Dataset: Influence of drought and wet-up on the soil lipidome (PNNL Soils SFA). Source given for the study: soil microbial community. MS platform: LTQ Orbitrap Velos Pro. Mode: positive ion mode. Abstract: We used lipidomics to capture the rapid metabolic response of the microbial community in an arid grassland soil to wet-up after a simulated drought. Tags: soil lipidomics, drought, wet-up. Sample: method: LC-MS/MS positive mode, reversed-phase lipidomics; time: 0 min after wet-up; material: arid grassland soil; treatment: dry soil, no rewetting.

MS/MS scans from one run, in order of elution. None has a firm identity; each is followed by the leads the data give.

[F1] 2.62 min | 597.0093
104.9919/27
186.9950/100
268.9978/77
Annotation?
Probably not a sample metabolite as such: salt cluster ion, C14H21O14Na8+. (p = 0.94)

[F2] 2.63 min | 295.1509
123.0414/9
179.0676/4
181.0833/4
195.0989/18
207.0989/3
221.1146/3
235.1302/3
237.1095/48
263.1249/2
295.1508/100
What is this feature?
Likely formula C14H24O5 ([M+Na]+, ion C14H24NaO5+). (p = 0.71).
Fragment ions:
  123.0414 C5H8NaO2+
  179.0676 C8H12NaO3+
  181.0833 C8H14NaO3+
  195.0989 C9H16NaO3+
  207.0989 C10H16NaO3+ (C4H8O2 lost)
  221.1146 C11H18NaO3+ (C3H6O2 lost)
  235.1302 C12H20NaO3+ (C2H4O2 lost)
  237.1095 C11H18NaO4+ (C3H6O lost)
  263.1249 C13H20NaO4+ (CH4O lost)
  295.1508 precursor

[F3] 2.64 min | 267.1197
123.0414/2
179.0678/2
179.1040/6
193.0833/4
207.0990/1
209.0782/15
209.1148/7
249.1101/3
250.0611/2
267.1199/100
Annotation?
Best ion formula, uncertain: C12H20NaO5+. (p = 0.72).
Fragment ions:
  123.0414 C5H8NaO2+
  179.0678 C8H12NaO3+ (C4H8O2 lost)
  179.1040 C9H16NaO2+ (C3H4O3 lost)
  193.0833 C9H14NaO3+ (C3H6O2 lost)
  207.0990 C10H16NaO3+ (C2H4O2 lost)
  209.0782 C9H14NaO4+ (C3H6O lost)
  209.1148 C10H18NaO3+ (C2H2O2 lost)
  249.1101 C12H18NaO4+ (H2O lost)
  267.1199 precursor

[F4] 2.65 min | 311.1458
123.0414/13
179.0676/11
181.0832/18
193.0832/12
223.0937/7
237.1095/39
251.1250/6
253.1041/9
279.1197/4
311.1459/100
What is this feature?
Likely formula C14H24O6 ([M+Na]+, ion C14H24NaO6+). (p = 0.83).
Fragment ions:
  123.0414 C5H8NaO2+
  179.0676 C8H12NaO3+
  181.0832 C8H14NaO3+
  193.0832 C9H14NaO3+
  223.0937 C10H16NaO4+ (C4H8O2 lost)
  237.1095 C11H18NaO4+ (C3H6O2 lost)
  251.1250 C12H20NaO4+ (C2H4O2 lost)
  253.1041 C11H18NaO5+ (C3H6O lost)
  279.1197 C13H20NaO5+ (CH4O lost)
  311.1459 precursor

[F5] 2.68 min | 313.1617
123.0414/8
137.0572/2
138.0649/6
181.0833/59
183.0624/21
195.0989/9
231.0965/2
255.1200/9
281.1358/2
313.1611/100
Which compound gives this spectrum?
Likely formula C14H26O6 ([M+Na]+, ion C14H26NaO6+). (p = 0.88).
Fragment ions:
  123.0414 C5H8NaO2+
  137.0572 C6H10NaO2+
  181.0833 C8H14NaO3+
  183.0624 C7H12NaO4+
  195.0989 C9H16NaO3+
  255.1200 C11H20NaO5+ (C3H6O lost)
  313.1611 precursor

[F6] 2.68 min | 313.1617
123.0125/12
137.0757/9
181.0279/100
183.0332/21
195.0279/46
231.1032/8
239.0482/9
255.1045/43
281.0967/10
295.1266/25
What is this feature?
Best ion formula, uncertain: C14H26NaO6+. A better scan would help confirm this. Some main peaks are unassigned, so the spectrum may be mixed.

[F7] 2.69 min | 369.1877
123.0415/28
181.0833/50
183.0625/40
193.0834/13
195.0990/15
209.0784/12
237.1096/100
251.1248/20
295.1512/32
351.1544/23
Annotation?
Candidate ion formulas, none certain: C17H30NaO7+ (88% of fragment height). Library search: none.

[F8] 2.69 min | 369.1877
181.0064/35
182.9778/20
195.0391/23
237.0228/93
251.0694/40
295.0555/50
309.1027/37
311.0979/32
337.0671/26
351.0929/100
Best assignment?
Best ion formula, uncertain: C17H30NaO7+. A better scan would help confirm this. Some main peaks are unassigned, so the spectrum may be mixed.

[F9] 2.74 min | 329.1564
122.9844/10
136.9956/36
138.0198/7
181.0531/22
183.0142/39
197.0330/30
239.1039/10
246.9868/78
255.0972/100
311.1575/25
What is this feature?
Best ion formula, uncertain: C14H26NaO7+. This ion alone may not settle the call. Some main peaks are unassigned, so the spectrum may be mixed.

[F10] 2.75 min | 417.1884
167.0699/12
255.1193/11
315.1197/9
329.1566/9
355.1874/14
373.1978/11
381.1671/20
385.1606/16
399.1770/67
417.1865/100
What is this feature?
Mass differences fit H2O to 399.1770, 2 H2O to 381.1671, CO2 to 373.1978. Candidate ion formulas, none certain: C21H30NaO7+ (92% of fragment height). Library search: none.

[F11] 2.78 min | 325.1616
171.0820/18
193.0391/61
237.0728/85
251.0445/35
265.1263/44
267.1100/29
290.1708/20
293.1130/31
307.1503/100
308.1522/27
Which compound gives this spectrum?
Best ion formula, uncertain: C15H26NaO6+. This spectrum alone may not be enough to confirm it. Some main peaks are unassigned, so the spectrum may be mixed.

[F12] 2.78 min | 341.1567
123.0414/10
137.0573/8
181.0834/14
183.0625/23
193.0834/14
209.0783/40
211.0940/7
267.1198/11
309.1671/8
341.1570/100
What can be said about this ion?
No confident formula. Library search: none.

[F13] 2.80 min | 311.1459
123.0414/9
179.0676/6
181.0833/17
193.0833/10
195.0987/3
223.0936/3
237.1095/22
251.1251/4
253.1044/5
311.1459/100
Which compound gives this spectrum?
Likely formula C14H24O6 ([M+Na]+, ion C14H24NaO6+). (p = 0.84).
Fragment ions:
  123.0414 C5H8NaO2+
  179.0676 C8H12NaO3+
  181.0833 C8H14NaO3+
  193.0833 C9H14NaO3+
  195.0987 C9H16NaO3+
  223.0936 C10H16NaO4+ (C4H8O2 lost)
  237.1095 C11H18NaO4+ (C3H6O2 lost)
  251.1251 C12H20NaO4+ (C2H4O2 lost)
  253.1044 C11H18NaO5+ (C3H6O lost)
  311.1459 precursor

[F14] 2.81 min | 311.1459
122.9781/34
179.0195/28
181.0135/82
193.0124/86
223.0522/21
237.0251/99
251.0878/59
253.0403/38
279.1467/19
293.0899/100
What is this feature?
Best ion formula, uncertain: C14H24NaO6+. A better scan would help confirm this. Some main peaks are unassigned, so the spectrum may be mixed.

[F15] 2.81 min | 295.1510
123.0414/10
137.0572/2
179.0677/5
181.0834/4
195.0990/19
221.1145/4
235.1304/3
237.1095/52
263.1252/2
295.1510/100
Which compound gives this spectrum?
Likely formula C14H24O5 ([M+Na]+, ion C14H24NaO5+). (p = 0.80).
Fragment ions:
  123.0414 C5H8NaO2+
  179.0677 C8H12NaO3+
  181.0834 C8H14NaO3+
  195.0990 C9H16NaO3+
  221.1145 C11H18NaO3+ (C3H6O2 lost)
  235.1304 C12H20NaO3+ (C2H4O2 lost)
  237.1095 C11H18NaO4+ (C3H6O lost)
  263.1252 C13H20NaO4+ (CH4O lost)
  295.1510 precursor
Ranked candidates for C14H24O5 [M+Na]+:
  CC(CC1COC(C)(C)O1)C1OC(C)(C)OC1C=O 0.10
  CC=CC1OC(C)(C)OC1C(O)C1COC(C)(C)O1 0.05
  not listed 0.85

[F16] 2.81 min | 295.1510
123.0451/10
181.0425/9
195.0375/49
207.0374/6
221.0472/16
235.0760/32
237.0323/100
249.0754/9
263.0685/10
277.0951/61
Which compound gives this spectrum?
Composition C14H24NaO5+; not identified further. A better scan would help confirm this. Some main peaks are unassigned, so the spectrum may be mixed.

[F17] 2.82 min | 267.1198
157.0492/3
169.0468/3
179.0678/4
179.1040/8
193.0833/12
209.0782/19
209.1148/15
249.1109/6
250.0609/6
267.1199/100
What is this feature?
Best ion formula, uncertain: C12H20NaO5+. (p = 0.72).
Fragment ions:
  157.0492 C7H9O4+
  169.0468 C6H10NaO4+ (C6H10O lost)
  179.0678 C8H12NaO3+ (C4H8O2 lost)
  179.1040 C9H16NaO2+ (C3H4O3 lost)
  193.0833 C9H14NaO3+ (C3H6O2 lost)
  209.0782 C9H14NaO4+ (C3H6O lost)
  209.1148 C10H18NaO3+ (C2H2O2 lost)
  267.1199 precursor

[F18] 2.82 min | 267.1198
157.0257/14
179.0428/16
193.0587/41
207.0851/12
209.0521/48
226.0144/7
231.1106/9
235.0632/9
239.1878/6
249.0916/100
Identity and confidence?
Best ion formula, uncertain: C12H20NaO5+. A better scan would help confirm this. Some main peaks are unassigned, so the spectrum may be mixed.

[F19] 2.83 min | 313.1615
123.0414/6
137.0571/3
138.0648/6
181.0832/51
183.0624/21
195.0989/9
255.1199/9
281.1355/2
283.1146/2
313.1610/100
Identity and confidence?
Likely formula C14H26O6 ([M+Na]+, ion C14H26NaO6+). (p = 0.88).
Fragment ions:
  123.0414 C5H8NaO2+
  137.0571 C6H10NaO2+
  181.0832 C8H14NaO3+
  183.0624 C7H12NaO4+
  195.0989 C9H16NaO3+
  255.1199 C11H20NaO5+ (C3H6O lost)
  313.1610 precursor

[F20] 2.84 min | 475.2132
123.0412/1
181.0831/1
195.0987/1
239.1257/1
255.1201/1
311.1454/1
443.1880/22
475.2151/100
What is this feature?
Mass differences fit CH4O to 443.1880. Candidate ion formulas, none certain: C20H36NaO11+ (94% of fragment height). The first would be C20H36O11 as [M+Na]+. Under C20H36NaO11+: peaks explained: 443.1880 C19H32NaO10+, 311.1454 C14H24NaO6+, 123.0412 C5H8NaO2+. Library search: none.

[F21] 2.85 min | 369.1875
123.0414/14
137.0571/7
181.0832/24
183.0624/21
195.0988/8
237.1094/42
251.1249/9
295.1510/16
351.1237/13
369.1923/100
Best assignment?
No confident formula. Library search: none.

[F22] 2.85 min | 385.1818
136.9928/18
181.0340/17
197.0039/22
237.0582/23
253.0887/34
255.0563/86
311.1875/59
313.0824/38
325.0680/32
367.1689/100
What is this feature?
Best ion formula, uncertain: C17H30NaO8+. A better scan would help confirm this. Some main peaks are unassigned, so the spectrum may be mixed.

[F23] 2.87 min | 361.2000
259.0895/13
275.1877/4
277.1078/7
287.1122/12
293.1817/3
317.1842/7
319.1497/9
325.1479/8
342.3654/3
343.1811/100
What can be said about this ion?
Composition C21H29O5+; not identified further. A better scan would help confirm this. Some main peaks are unassigned, so the spectrum may be mixed.

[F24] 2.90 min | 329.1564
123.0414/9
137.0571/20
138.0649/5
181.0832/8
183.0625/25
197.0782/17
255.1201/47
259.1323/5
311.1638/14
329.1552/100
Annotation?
Best ion formula, uncertain: C14H26NaO7+. This ion alone may not settle the call. (p = 0.73).
Fragment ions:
  123.0414 C5H8NaO2+
  137.0571 C6H10NaO2+
  181.0832 C8H14NaO3+
  183.0625 C7H12NaO4+
  197.0782 C8H14NaO4+
  255.1201 C11H20NaO5+ (C3H6O2 lost)
  329.1552 precursor

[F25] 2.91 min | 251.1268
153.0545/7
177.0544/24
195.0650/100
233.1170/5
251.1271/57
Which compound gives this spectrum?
Best ion formula, uncertain: C14H19O4+. A better scan would help confirm this. (p = 0.88).
Fragment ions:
  153.0545 C8H9O3+ (C6H10O lost)
  177.0544 C10H9O3+ (C4H10O lost)
  195.0650 C10H11O4+ (C4H8 lost)
  233.1170 C14H17O3+ (H2O lost)
  251.1271 precursor

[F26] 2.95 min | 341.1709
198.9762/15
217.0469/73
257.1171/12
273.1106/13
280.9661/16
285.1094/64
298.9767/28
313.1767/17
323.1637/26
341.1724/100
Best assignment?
[M+Na]+ of C19H26O4; best candidate, uncertain: Cohulupone, CC(C)=CCC1(CC=C(C)C)C(=O)C(=O)C(C(=O)C(C)C)C1=O. This ion alone may not settle the call. (p = 0.51).
Fragment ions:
  217.0469 C10H10NaO4+
  257.1171 C16H17O3+ (C3H9NaO lost)
  285.1094 C15H18NaO4+ (C4H8 lost)
  313.1767 C18H26NaO3+ (CO lost)
  341.1724 precursor

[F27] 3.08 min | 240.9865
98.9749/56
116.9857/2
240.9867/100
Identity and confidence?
Likely inorganic or metal-containing ion. (p = 0.80)

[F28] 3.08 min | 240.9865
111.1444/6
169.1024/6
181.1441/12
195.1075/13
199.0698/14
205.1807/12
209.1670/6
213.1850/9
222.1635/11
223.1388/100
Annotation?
Likely inorganic or metal-containing ion. A better scan would help confirm this. (p = 0.78)

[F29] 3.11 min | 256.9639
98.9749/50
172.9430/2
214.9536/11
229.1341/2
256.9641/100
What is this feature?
Likely inorganic or metal-containing ion. (p = 0.80)

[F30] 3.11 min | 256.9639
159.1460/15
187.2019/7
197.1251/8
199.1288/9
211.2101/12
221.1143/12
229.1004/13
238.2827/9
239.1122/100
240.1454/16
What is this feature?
Likely inorganic or metal-containing ion. A better scan would help confirm this. (p = 0.78)

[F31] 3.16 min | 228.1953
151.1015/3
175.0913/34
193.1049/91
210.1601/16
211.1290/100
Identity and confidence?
Composition C13H26NO2+; not identified further. A better scan would help confirm this. Some main peaks are unassigned, so the spectrum may be mixed.

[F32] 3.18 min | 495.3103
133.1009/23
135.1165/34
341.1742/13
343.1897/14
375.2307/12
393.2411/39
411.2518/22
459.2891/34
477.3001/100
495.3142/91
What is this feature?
Mass differences fit H2O to 477.3001, 2 H2O to 459.2891. Candidate ion formulas, none certain: C31H43O5+ (97% of fragment height). Under C31H43O5+: assigned ions: 477.3001 C31H41O4+, 459.2891 C31H39O3+, 411.2518 C26H35O4+, 393.2411 C26H33O3+, 375.2307 C26H31O2+, 343.1897 C21H27O4+, 341.1742 C21H25O4+, 135.1165 C10H15+, 133.1009 C10H13+. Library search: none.

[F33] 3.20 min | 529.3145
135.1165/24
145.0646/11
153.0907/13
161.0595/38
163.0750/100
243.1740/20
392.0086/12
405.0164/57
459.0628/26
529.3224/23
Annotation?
Fragments with one fitting formula: 135.1165 C10H15+. No confident formula. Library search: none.

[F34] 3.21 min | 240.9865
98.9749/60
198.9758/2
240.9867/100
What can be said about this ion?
Likely inorganic or metal-containing ion. (p = 0.80)
